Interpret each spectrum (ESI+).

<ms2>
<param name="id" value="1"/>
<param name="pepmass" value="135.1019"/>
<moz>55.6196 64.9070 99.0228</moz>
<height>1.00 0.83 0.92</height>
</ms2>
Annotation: Composition C6H15O3+; not identified further. A better scan would help confirm this. Much of the strong signal is not assigned to this ion. tR 5.2 min. Collision energy 30.

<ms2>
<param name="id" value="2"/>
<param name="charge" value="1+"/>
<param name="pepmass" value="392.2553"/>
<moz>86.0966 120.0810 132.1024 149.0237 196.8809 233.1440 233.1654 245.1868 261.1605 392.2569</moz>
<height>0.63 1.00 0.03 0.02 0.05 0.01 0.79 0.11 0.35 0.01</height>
<assignment>"C5H12N+" "C8H10N+" "" "" "" "" "C14H21N2O+" "C12H25N2O3+" "C15H21N2O2+" "precursor"</assignment>
</ms2>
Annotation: [M+H]+ of C21H33N3O4; a weak lead is Phe-Leu-Ile, CCC(C)C(NC(=O)C(CC(C)C)NC(=O)C(N)Cc1ccccc1)C(=O)O or something close to it. Class: Polypeptides. tR 5.2 min. Collision energy 30.

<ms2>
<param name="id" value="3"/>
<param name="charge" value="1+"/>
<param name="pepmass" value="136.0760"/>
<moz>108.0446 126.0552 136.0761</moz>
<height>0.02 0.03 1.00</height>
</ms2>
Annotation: Ion formula probably C8H10NO+. Possibly formed in the source. tR 5.2 min. Collision energy 30.

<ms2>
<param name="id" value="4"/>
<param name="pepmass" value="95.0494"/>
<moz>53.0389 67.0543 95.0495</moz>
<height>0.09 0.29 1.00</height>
<assignment>"C4H5+" "C5H7+" "precursor"</assignment>
</ms2>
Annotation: Likely formula C6H6O ([M+H]+, ion C6H7O+). tR 5.3 min. Collision energy 30.
Ranked candidates for C6H6O [M+H]+: 41% Phenol, Oc1ccccc1 | 4% bicyclo[2.2.0]hex-5-en-2-one, O=C1CC2C=CC12 | 55% none of these

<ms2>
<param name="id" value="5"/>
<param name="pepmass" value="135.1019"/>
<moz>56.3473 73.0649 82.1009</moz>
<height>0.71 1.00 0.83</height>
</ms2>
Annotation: Composition C6H15O3+; not identified further. A better scan would help confirm this. tR 5.3 min. Collision energy 30.

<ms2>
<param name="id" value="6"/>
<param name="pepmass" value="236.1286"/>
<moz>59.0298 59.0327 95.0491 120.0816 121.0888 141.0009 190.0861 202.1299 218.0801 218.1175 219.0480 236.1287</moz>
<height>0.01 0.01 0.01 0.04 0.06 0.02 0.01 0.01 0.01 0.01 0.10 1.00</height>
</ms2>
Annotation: Ion formula probably C13H18NO3+. This spectrum alone may not be enough to confirm it. The spectrum may be mixed. tR 5.3 min. Collision energy 30.

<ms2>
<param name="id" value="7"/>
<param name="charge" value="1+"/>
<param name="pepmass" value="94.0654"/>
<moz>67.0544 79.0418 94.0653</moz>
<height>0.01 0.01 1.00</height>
<assignment>"C5H7+" "C5H5N+•" "precursor"</assignment>
</ms2>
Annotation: Likely formula C6H7N ([M+H]+, ion C6H8N+). tR 5.3 min. Collision energy 30.
Ranked candidates for C6H7N [M+H]+: 34% 2-Methylpyridine, Cc1ccccn1 | 26% 4-Methylpyridine, Cc1ccncc1 | 22% 3-Methylpyridine, Cc1cccnc1 | 5% 3-ethylidenepyrrole, CC=C1C=CN=C1 | 13% none of these

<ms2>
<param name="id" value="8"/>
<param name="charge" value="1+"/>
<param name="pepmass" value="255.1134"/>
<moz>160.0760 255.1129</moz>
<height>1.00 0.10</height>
<assignment>"C10H10NO+" "precursor"</assignment>
</ms2>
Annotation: Ion formula probably C15H15N2O2+. A better scan would help confirm this. tR 5.3 min. Collision energy 30.

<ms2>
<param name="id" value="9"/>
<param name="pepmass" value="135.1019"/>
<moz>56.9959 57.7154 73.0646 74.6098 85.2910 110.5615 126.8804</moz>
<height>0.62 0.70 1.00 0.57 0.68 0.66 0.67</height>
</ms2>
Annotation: Likely formula C6H14O3 ([M+H]+, ion C6H15O3+). Much of the strong signal is not assigned to this ion. tR 5.4 min. Collision energy 30.

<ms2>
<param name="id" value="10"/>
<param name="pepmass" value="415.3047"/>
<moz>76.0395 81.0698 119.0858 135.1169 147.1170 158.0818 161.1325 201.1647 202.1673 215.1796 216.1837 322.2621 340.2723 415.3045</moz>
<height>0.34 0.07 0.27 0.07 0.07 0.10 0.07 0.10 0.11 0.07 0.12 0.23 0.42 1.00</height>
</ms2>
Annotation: Precursor loses C2H5NO2 to 340.2723. By mass alone: 161.1325 C12H17+, 158.0818 C7H12NO3+, 147.1170 C11H15+, 135.1169 C10H15+, 119.0858 C9H11+, 81.0698 C6H9+, 76.0395 C2H6NO2+. No confident formula. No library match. tR 5.4 min. Collision energy 30.

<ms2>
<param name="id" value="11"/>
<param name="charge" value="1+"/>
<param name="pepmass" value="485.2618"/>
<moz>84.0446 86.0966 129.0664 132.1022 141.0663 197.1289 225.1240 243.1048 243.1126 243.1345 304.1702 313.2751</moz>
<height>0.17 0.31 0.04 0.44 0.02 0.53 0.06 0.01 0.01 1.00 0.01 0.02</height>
<assignment>"C4H6NO+" "C5H12N+" "" "C6H14NO2+" "" "C10H17N2O2+" "C11H17N2O3+" "" "" "C11H19N2O4+" "" ""</assignment>
</ms2>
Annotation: Ion formula probably C22H37N4O8+. Class: Carboxylic acids and derivatives. tR 5.4 min. Collision energy 30.

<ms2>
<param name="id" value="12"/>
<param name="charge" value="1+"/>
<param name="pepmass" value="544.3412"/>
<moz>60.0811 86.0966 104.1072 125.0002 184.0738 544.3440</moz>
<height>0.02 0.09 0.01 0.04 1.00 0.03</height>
<assignment>"" "C5H12N+" "" "" "C5H15NO4P+" "precursor"</assignment>
</ms2>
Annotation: Tentatively the lipid LPC 20:4 (C28H50NO7P, [M+H]+). tR 5.4 min. Collision energy 30.

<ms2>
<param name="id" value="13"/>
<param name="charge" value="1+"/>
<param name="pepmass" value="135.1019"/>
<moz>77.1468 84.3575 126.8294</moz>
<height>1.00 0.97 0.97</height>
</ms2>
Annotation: Ion formula probably C6H15O3+. A better scan would help confirm this. Much of the strong signal is not assigned to this ion. tR 5.5 min. Collision energy 30.

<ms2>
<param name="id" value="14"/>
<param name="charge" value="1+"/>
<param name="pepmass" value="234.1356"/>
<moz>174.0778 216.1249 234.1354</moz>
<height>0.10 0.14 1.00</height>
<assignment>"C8H8N5+" "C11H14N5+" "precursor"</assignment>
</ms2>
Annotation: Likely formula C11H15N5O ([M+H]+, ion C11H16N5O+). tR 5.5 min. Collision energy 30.

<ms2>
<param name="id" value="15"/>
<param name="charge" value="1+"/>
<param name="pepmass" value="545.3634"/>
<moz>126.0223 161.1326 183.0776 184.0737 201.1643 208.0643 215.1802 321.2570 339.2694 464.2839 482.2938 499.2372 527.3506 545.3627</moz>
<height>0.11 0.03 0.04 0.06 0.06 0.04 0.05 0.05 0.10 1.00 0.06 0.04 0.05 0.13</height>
<assignment>"C2H8NO3S+" "" "" "" "C15H21+" "C7H14NO4S+" "C16H23+" "C16H37N2O2S+" "" "C26H42NO4S+" "C26H44NO5S+" "" "" "precursor"</assignment>
</ms2>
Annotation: [M+NH4]+ of C28H49NO6S; a weak lead is CCOC1CCC2(C)C(C1)CC(O)C1C2CCC2(C)C(C(C)CCC(=O)NCCS(=O)(=O)O)CCC12 or something close to it. Class: Steroids and steroid derivatives. tR 5.5 min. Collision energy 30.
Ranked candidates for C28H49NO6S [M+NH4]+: 38% CCOC1CCC2(C)C(C1)CC(O)C1C2CCC2(C)C(C(C)CCC(=O)NCCS(=O)(=O)O)CCC12 | 25% CCOC1CC2CC(O)CCC2(C)C2CCC3(C)C(C(C)CCC(=O)NCCS(=O)(=O)O)CCC3C12 | 8% COC1CCC2(C)C(C1)CC(OC)C1C2CCC2(C)C(C(C)CCC(=O)NCCS(=O)(=O)O)CCC12 | 29% none of these

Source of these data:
Organism: Homo sapiens
Mass spectrometer: Thermo Q Exactive Plus Orbitrap
Time: time point 14
Method: HILIC, positive mode
Material: jejunum lumen supernatant
Sample metadata: factor: Time point 14
Study: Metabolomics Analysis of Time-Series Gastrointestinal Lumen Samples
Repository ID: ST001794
